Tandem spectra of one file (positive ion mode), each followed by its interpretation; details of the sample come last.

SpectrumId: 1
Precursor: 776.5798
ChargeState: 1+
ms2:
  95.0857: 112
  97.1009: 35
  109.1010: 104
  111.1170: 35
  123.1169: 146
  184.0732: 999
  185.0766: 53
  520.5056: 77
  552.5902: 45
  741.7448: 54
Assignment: Probably PS O-36:1, C42H82NO9P, as [M+H]+. RT 4117 s.
Assigned peaks: 95.0857 C7H11+; 109.1010 C8H13+; 123.1169 C9H15+; 184.0732 C5H15NO4P+; 520.5056 C34H66NO2+

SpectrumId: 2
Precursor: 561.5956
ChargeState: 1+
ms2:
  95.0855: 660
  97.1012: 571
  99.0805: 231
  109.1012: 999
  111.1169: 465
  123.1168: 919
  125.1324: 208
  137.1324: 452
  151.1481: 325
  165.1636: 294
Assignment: Best ion formula, uncertain: C39H77O+. RT 4104 s.
Assigned peaks: 95.0855 C7H11+; 97.1012 C7H13+; 99.0805 C6H11O+; 109.1012 C8H13+; 111.1169 C8H15+; 123.1168 C9H15+; 125.1324 C9H17+; 137.1324 C10H17+; 151.1481 C11H19+; 165.1636 C12H21+
Ranked candidates for C39H76O [M+H]+: nonatriacont-30-en-2-one, CCCCCCCCC=CCCCCCCCCCCCCCCCCCCCCCCCCCCCC(C)=O 35%; something else 65%

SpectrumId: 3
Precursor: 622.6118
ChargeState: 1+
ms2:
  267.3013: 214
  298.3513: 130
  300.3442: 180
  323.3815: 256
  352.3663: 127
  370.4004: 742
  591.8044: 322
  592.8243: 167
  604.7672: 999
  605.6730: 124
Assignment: Best ion formula, uncertain: C40H80NO3+. This scan alone may not settle the call. RT 4151 s.

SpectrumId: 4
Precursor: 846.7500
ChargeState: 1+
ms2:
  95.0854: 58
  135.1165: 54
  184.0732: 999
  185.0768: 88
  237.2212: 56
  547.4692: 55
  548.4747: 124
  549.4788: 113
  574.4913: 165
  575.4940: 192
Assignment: Small ions: 135.1165 C10H15+, 95.0854 C7H11+. RT 4151 s.

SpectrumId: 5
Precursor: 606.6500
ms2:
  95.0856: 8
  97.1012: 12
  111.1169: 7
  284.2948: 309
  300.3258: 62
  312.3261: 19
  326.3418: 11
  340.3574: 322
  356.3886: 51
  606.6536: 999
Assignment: Best ion formula, uncertain: C41H84NO+. RT 4147 s.
Assigned peaks: 284.2948 C18H38NO+; 300.3258 C19H42NO+; 312.3261 C20H42NO+; 340.3574 C22H46NO+; 356.3886 C23H50NO+; 606.6536 precursor
Ranked candidates for C41H83NO [M+H]+: CCCCCCCCCCCCCCCCCCCCCC(=O)NCCCCCCCCCCCCCCCCCCC (in silico) 7%; CCCCCCCCCCCCCCCCCCCCCCCNC(=O)CCCCCCCCCCCCCCCCC (in silico) 5%; something else 88%

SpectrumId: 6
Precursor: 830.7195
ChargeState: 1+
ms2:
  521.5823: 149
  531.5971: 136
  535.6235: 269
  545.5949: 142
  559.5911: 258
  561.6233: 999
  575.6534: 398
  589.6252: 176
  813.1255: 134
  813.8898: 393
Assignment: Composition C52H96NO6+; not identified further. This scan alone may not settle the call. RT 4156 s.

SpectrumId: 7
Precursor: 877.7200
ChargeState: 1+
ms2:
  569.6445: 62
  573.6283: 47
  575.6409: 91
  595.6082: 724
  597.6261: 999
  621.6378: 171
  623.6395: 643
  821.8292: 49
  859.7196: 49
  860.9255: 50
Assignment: Composition C55H98NaO6+; not identified further. This scan alone may not settle the call. RT 4214 s.

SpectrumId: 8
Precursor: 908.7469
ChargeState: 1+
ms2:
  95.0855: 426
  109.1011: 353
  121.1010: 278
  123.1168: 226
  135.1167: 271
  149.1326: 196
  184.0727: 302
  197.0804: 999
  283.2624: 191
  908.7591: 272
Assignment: Small ions: 149.1326 C11H17+, 135.1167 C10H15+, 123.1168 C9H15+, 121.1010 C9H13+, 109.1011 C8H13+, 95.0855 C7H11+. RT 4176 s.

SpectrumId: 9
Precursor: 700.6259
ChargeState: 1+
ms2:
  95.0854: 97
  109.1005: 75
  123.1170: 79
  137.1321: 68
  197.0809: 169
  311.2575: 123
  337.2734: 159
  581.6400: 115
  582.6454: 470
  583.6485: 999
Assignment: Small ions: 137.1321 C10H17+, 123.1170 C9H15+, 109.1005 C8H13+, 95.0854 C7H11+. RT 4182 s.

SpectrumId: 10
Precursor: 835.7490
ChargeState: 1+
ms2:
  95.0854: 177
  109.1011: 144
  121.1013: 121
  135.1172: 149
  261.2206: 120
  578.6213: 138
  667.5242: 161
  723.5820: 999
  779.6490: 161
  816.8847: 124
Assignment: Small ions: 135.1172 C10H15+, 121.1013 C9H13+, 109.1011 C8H13+, 95.0854 C7H11+. RT 4187 s.

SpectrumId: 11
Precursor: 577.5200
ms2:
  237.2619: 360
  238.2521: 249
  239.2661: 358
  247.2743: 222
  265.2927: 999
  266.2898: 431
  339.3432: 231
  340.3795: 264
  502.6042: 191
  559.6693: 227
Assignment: Best ion formula, uncertain: C37H69O4+. RT 4196 s.

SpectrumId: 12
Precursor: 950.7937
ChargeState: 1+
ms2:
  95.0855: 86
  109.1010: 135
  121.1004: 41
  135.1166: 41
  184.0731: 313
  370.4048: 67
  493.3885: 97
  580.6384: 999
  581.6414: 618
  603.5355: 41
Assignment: Small ions: 109.1010 C8H13+, 95.0855 C7H11+. RT 4176 s.

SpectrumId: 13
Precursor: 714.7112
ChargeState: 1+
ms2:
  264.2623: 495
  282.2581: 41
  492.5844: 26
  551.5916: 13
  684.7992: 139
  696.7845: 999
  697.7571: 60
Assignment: Composition C48H92NO2+; not identified further. This scan alone may not settle the call. Some main peaks are unassigned, so the spectrum may be mixed. RT 4120 s.

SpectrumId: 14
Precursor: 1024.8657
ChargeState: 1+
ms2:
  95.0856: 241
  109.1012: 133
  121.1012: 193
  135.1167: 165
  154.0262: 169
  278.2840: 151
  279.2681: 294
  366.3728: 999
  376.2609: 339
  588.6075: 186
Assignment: Small ions: 135.1167 C10H15+, 121.1012 C9H13+, 109.1012 C8H13+, 95.0856 C7H11+. RT 4167 s.

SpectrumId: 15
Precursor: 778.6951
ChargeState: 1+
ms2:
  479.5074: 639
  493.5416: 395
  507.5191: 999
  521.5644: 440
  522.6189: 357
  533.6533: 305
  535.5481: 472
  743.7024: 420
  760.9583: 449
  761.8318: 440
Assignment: Best ion formula, uncertain: C48H92NO6+. This scan alone may not settle the call. RT 4114 s.

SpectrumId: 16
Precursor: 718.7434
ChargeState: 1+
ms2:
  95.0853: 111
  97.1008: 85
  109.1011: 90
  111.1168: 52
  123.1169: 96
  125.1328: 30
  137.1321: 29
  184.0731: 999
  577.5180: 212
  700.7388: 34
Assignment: Small ions: 123.1169 C9H15+, 111.1168 C8H15+, 109.1011 C8H13+, 97.1008 C7H13+, 95.0853 C7H11+. RT 4163 s.

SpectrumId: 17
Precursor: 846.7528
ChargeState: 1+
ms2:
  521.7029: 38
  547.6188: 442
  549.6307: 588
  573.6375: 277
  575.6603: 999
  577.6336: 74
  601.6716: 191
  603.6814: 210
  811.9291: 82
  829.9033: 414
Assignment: Best ion formula, uncertain: C53H100NO6+. RT 4213 s.

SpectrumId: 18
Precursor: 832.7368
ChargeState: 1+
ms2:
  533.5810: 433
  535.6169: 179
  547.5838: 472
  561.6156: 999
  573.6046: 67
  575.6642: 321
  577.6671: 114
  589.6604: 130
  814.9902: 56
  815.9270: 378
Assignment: Best ion formula, uncertain: C52H98NO6+. RT 4173 s.

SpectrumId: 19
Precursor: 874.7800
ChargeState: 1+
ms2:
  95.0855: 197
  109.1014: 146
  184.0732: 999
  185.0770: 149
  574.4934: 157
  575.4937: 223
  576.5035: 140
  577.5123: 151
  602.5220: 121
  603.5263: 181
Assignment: Small ions: 109.1014 C8H13+, 95.0855 C7H11+. RT 4199 s.

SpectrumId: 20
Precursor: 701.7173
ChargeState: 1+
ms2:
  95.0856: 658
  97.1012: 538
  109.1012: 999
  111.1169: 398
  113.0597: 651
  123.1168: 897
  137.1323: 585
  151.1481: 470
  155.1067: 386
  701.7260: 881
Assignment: Candidate ion formulas, none certain: C48H93O2+, score 0.88. Under C48H93O2+: fragment formulas: 155.1067 C9H15O2+, 151.1481 C11H19+, 137.1323 C10H17+, 123.1168 C9H15+, 113.0597 C6H9O2+, 111.1169 C8H15+, 109.1012 C8H13+, 97.1012 C7H13+, 95.0856 C7H11+. RT 4155 s.

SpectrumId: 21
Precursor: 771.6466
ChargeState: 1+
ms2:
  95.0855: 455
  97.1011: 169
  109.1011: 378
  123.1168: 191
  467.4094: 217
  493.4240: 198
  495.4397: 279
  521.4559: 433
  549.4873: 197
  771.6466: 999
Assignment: Small ions: 123.1168 C9H15+, 109.1011 C8H13+, 97.1011 C7H13+, 95.0855 C7H11+. RT 4135 s.

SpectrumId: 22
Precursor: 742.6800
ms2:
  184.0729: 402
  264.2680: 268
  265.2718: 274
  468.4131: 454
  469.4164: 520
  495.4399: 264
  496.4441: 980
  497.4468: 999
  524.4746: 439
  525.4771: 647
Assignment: No confident match or formula. RT 4128 s.

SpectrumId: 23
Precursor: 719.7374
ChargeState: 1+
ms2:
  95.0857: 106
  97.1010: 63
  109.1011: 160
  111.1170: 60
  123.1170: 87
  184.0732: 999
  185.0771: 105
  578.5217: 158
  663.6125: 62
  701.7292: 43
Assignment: Small ions: 123.1170 C9H15+, 111.1170 C8H15+, 109.1011 C8H13+, 97.1010 C7H13+, 95.0857 C7H11+. RT 4120 s.

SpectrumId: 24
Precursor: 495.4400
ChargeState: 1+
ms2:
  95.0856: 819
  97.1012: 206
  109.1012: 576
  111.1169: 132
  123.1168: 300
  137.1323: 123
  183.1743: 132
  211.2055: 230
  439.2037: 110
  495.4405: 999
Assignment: Best ion formula, uncertain: C31H59O4+. RT 4128 s.
Assigned peaks: 95.0856 C7H11+; 97.1012 C7H13+; 109.1012 C8H13+; 111.1169 C8H15+; 123.1168 C9H15+; 137.1323 C10H17+; 183.1743 C12H23O+; 211.2055 C14H27O+; 495.4405 precursor

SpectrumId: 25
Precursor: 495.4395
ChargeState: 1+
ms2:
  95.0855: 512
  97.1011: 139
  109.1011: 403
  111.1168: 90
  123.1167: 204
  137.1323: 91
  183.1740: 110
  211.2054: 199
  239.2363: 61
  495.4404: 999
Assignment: Best ion formula, uncertain: C31H59O4+. RT 4188 s.
Assigned peaks: 95.0855 C7H11+; 97.1011 C7H13+; 109.1011 C8H13+; 111.1168 C8H15+; 123.1167 C9H15+; 137.1323 C10H17+; 183.1740 C12H23O+; 211.2054 C14H27O+; 239.2363 C16H31O+; 495.4404 precursor

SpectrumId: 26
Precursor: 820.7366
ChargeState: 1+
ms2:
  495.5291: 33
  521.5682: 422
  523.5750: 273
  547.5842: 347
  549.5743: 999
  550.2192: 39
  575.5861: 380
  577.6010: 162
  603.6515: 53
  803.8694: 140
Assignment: Composition C51H98NO6+; not identified further. This scan alone may not settle the call. RT 4204 s.

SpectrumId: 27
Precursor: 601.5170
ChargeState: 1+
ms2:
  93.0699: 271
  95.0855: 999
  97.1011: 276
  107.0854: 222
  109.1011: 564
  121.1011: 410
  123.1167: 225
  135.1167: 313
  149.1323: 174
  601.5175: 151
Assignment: Ion C39H69O4+, likely [M+H-H2O]+ of C39H70O5; structure open. RT 4211 s.
Assigned peaks: 93.0699 C7H9+; 95.0855 C7H11+; 97.1011 C7H13+; 107.0854 C8H11+; 109.1011 C8H13+; 121.1011 C9H13+; 123.1167 C9H15+; 135.1167 C10H15+; 149.1323 C11H17+; 601.5175 precursor

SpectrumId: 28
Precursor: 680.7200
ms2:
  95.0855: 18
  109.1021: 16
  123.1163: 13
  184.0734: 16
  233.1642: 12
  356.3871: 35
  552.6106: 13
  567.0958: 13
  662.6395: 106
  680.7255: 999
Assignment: Small ions: 123.1163 C9H15+, 109.1021 C8H13+, 95.0855 C7H11+. RT 4120 s.

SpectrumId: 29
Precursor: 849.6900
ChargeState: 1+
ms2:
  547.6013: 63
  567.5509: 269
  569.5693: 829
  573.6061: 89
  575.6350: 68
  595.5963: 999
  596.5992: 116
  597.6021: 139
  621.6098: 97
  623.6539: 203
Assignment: Best ion formula, uncertain: C53H94NaO6+. This scan alone may not settle the call. RT 4163 s.

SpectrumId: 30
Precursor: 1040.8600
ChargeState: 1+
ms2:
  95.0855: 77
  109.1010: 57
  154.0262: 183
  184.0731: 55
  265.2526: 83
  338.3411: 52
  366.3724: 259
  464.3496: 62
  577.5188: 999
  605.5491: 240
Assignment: Best ion formula, uncertain: C68H114NO6+. This scan alone may not settle the call. RT 4126 s.
Assigned peaks: 95.0855 C7H11+; 109.1010 C8H13+; 154.0262 C7H6O4+•; 265.2526 C18H33O+; 338.3411 C22H44NO+; 366.3724 C24H48NO+; 577.5188 C37H69O4+; 605.5491 C39H73O4+

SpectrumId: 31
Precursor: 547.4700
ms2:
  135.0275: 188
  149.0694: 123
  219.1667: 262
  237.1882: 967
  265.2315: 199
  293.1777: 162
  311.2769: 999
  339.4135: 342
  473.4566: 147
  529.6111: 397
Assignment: Composition C35H63O4+; not identified further. This scan alone may not settle the call. Some main peaks are unassigned, so the spectrum may be mixed. RT 4142 s.

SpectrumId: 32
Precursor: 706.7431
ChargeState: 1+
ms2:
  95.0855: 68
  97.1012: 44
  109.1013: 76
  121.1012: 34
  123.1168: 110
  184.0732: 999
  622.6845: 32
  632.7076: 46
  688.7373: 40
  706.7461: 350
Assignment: Small ions: 123.1168 C9H15+, 109.1013 C8H13+, 95.0855 C7H11+. RT 4177 s.

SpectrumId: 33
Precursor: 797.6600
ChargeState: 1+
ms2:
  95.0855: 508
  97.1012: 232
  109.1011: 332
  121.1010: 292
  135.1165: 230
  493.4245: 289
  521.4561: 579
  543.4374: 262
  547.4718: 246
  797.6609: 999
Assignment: Ion C49H90NaO6+, likely [M+Na]+ of C49H90O6; structure open. Likely class: Glycerolipids. RT 4139 s.
Assigned peaks: 95.0855 C7H11+; 97.1012 C7H13+; 109.1011 C8H13+; 121.1010 C9H13+; 135.1165 C10H15+; 797.6609 precursor

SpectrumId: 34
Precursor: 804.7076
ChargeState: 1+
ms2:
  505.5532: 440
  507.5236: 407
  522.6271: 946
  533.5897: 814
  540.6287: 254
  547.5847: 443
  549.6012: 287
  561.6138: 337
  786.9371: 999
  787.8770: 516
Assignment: Best ion formula, uncertain: C50H94NO6+. RT 4125 s.

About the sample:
Sample origin: Homo sapiens
Instrument: LTQ Orbitrap Velos
Preparation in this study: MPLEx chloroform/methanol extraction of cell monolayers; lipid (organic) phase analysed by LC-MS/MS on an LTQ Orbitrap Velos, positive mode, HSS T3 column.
Sample: time: 0 h; treatment: icMERS-CoV infection; material: primary human airway epithelial cells; method: lipidomics LC-MS/MS positive mode, HSS T3 column, LTQ Orbitrap Velos
Study: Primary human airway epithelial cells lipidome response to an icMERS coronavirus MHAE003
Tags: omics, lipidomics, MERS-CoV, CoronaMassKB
